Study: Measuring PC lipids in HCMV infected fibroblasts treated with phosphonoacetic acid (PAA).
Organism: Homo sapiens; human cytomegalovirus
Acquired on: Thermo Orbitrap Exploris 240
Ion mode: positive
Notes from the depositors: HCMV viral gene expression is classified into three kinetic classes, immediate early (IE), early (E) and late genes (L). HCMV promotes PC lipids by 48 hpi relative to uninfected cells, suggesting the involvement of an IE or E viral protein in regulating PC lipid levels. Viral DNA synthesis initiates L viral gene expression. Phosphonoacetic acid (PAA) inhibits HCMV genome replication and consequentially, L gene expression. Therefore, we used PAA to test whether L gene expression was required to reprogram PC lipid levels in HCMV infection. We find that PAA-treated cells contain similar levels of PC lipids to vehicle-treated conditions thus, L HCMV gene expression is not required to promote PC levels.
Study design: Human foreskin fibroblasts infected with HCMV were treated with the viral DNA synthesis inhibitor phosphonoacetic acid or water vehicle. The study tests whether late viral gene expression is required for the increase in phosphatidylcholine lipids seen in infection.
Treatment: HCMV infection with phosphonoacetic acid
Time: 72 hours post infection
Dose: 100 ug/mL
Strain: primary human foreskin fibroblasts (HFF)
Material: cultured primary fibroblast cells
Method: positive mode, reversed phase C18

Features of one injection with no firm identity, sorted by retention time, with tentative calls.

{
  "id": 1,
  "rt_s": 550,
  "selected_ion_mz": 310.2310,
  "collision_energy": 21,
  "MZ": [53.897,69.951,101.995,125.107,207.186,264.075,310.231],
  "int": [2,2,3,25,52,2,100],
  "ion": ["","","","C7H13N2+","C13H23N2+","","precursor"]
}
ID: [M+H]+ of C17H31N3S; best candidate, uncertain: N,N'-dicyclohexylthiomorpholine-4-carboximidamide, C1CCC(N=C(NC2CCCCC2)N2CCSCC2)CC1. A better scan would help confirm this.
Ranked candidates for C17H31N3S [M+H]+: 0.52 N,N'-dicyclohexylthiomorpholine-4-carboximidamide, C1CCC(N=C(NC2CCCCC2)N2CCSCC2)CC1; 0.48 not listed

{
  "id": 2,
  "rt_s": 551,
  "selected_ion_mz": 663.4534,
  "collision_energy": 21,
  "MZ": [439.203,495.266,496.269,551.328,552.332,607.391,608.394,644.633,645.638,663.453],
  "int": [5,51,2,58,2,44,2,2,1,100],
  "ion": ["C26H32O4P+","C30H40O4P+","","C34H48O4P+","","C38H56O4P+ (C4H8 lost)","","","","precursor"]
}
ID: Likely Tris(2,4-di-tert-butylphenyl)phosphate, CC(C)(C)c1ccc(OP(=O)(Oc2ccc(C(C)(C)C)cc2C(C)(C)C)Oc2ccc(C(C)(C)C)cc2C(C)(C)C)c(C(C)(C)C)c1 (C42H63O4P, [M+H]+). Class: Organic phosphoric acids and derivatives.
Ranked candidates for C42H63O4P [M+H]+: 0.81 Tris(2,4-di-tert-butylphenyl)phosphate, CC(C)(C)c1ccc(OP(=O)(Oc2ccc(C(C)(C)C)cc2C(C)(C)C)Oc2ccc(C(C)(C)C)cc2C(C)(C)C)c(C(C)(C)C)c1; 0.19 not listed

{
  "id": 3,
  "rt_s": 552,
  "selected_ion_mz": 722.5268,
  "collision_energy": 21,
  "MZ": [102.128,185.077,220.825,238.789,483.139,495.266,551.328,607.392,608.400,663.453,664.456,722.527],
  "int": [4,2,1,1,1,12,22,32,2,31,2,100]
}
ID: Neutral losses: C3H9N to 663.453. Tentative formulas, best first: C45H73NO4P+ (score 0.40, explains 79%).

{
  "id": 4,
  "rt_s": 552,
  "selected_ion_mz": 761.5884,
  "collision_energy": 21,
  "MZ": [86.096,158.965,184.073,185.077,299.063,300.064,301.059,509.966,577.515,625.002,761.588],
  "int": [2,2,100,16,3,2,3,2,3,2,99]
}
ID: Probably PC 34:1, C42H82NO8P, as [M+H]+. The selected precursor is its M+1 isotope peak.

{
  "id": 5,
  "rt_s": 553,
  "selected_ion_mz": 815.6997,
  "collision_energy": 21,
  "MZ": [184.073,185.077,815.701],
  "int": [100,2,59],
  "ion": ["C5H15NO4P+","","precursor"]
}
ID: Likely formula C47H95N2O6P ([M+H]+, ion C47H96N2O6P+). Class: Sphingolipids.

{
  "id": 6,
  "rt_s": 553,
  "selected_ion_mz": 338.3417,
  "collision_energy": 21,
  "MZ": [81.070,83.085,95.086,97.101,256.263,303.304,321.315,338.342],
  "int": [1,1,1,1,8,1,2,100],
  "ion": ["C6H9+","C6H11+","C7H11+","C7H13+","C16H34NO+ (C6H10 lost)","C22H39+ (H2O + NH3 lost)","C22H41O+ (NH3 lost)","precursor"]
}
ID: Likely formula C22H43NO ([M+H]+, ion C22H44NO+).
Ranked candidates for C22H43NO [M+H]+: 0.11 N-cyclohexylhexadecanamide, CCCCCCCCCCCCCCCC(=O)NC1CCCCC1; 0.89 not listed

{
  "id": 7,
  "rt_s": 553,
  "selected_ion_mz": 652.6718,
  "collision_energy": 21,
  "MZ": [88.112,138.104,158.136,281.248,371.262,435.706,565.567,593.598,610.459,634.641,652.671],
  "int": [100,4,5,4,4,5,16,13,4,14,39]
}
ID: Neutral losses: C3H9N to 593.598. Tentative formulas, best first: C41H86N3O2+ (score 0.42, explains 64%).

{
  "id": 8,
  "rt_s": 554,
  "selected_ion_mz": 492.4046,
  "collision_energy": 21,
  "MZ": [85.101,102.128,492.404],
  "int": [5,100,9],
  "ion": ["C6H13+","C6H16N+","precursor"]
}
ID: [M+H]+ of C30H53NO4; best candidate, uncertain: CCCCCCNC(=O)CCC(C)C1CCC2C3C(O)CC4CC(O)CCC4(C)C3CC(O)C12C.
Ranked candidates for C30H53NO4 [M+H]+: 0.51 CCCCCCNC(=O)CCC(C)C1CCC2C3C(O)CC4CC(O)CCC4(C)C3CC(O)C12C; 0.04 CCCCCCNC(=O)CCC(C)C1CCC2C3C(O)C(O)C4CC(O)CCC4(C)C3CCC12C (in silico); 0.45 not listed

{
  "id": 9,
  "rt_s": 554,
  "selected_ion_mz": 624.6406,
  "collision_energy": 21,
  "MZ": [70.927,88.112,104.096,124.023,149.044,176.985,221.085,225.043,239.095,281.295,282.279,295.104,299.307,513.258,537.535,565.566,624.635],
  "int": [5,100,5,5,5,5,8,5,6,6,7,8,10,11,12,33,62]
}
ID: Neutral losses: C3H9N to 565.566. Tentative formulas, best first: C39H82N3O2+ (score 0.11, explains 46%).

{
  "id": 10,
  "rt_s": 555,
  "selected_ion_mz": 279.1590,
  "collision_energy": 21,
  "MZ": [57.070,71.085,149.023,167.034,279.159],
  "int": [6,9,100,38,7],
  "ion": ["C4H9+","C5H11+","C8H5O3+","C8H7O4+","precursor"]
}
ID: [M+H]+ of C16H22O4; best candidate, uncertain: MEHP, CCCCC(CC)COC(=O)c1ccccc1C(=O)O. Class: Benzene and substituted derivatives.
Ranked candidates for C16H22O4 [M+H]+: 0.67 MEHP, CCCCC(CC)COC(=O)c1ccccc1C(=O)O; 0.04 Octyl hydrogen phthalate, CCCCCCCCOC(=O)c1ccccc1C(=O)O; 0.29 not listed

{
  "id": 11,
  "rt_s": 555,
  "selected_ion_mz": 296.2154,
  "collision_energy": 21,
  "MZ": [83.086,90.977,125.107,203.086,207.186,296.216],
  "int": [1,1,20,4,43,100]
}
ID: Tentative formulas, best first: C16H30N3S+ (score 0.84, explains 70%). If right, neutral C16H29N3S, [M+H]+. Assuming C16H30N3S+: peaks explained: 207.186 C13H23N2+, 125.107 C7H13N2+.

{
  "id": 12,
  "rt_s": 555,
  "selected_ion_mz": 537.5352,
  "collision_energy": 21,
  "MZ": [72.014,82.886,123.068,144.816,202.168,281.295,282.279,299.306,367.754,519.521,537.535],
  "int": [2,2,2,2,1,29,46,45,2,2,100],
  "ion": ["","","","","","C18H37N2+","C18H36NO+","C18H39N2O+","","","precursor"]
}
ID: [M+H]+ of C34H68N2O2; probably N-[2-(hexadecanoylamino)ethyl]hexadecanamide, CCCCCCCCCCCCCCCC(=O)NCCNC(=O)CCCCCCCCCCCCCCC or a near isomer. Class: Fatty Acyls.
Ranked candidates for C34H68N2O2 [M+H]+: 0.71 N-[2-(hexadecanoylamino)ethyl]hexadecanamide, CCCCCCCCCCCCCCCC(=O)NCCNC(=O)CCCCCCCCCCCCCCC; 0.04 2-hexyl-N-[2-(2-hexyldecanoylamino)ethyl]decanamide, CCCCCCCCC(CCCCCC)C(=O)NCCNC(=O)C(CCCCCC)CCCCCCCC; 0.25 not listed

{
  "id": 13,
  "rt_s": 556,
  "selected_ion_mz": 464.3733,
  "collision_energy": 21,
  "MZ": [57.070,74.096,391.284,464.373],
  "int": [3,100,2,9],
  "ion": ["","C4H12N+","","precursor"]
}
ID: Best ion formula, uncertain: C28H50NO4+.

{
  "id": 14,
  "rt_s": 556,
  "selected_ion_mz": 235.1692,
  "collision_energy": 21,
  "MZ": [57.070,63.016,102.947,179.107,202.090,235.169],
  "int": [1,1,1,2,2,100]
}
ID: Likely formula C15H22O2 ([M+H]+, ion C15H23O2+).

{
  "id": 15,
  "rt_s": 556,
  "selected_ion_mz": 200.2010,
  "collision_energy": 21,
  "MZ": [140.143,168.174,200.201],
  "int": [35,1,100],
  "ion": ["C9H18N+ (C3H8O lost)","","precursor"]
}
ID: Likely formula C12H25NO ([M+H]+, ion C12H26NO+).

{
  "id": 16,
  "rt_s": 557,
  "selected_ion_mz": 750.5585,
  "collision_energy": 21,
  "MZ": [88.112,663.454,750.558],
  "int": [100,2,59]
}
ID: Tentative formulas, best first: C47H77NO4P+ (score 0.36, explains 100%).

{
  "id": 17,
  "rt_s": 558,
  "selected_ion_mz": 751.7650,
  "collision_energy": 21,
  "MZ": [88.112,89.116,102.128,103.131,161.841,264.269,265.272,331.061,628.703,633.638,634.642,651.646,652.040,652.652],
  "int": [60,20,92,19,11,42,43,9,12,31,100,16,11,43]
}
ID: Tentative formulas, best first: C48H99N2O3+ (score 0.18, explains 30%).

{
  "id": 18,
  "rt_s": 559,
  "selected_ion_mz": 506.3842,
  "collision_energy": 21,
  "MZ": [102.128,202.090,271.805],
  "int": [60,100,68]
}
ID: Best ion formula, uncertain: C30H52NO5+. A better scan would help confirm this. Much of the strong signal is not assigned to this ion.

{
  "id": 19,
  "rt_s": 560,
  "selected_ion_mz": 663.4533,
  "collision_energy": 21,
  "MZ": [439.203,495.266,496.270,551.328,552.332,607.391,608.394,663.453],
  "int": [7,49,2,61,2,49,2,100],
  "ion": ["C26H32O4P+","C30H40O4P+","","C34H48O4P+","","C38H56O4P+ (C4H8 lost)","","precursor"]
}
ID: Likely Tris(2,4-di-tert-butylphenyl)phosphate, CC(C)(C)c1ccc(OP(=O)(Oc2ccc(C(C)(C)C)cc2C(C)(C)C)Oc2ccc(C(C)(C)C)cc2C(C)(C)C)c(C(C)(C)C)c1 (C42H63O4P, [M+H]+). Class: Organic phosphoric acids and derivatives.
Ranked candidates for C42H63O4P [M+H]+: 0.81 Tris(2,4-di-tert-butylphenyl)phosphate, CC(C)(C)c1ccc(OP(=O)(Oc2ccc(C(C)(C)C)cc2C(C)(C)C)Oc2ccc(C(C)(C)C)cc2C(C)(C)C)c(C(C)(C)C)c1; 0.19 not listed
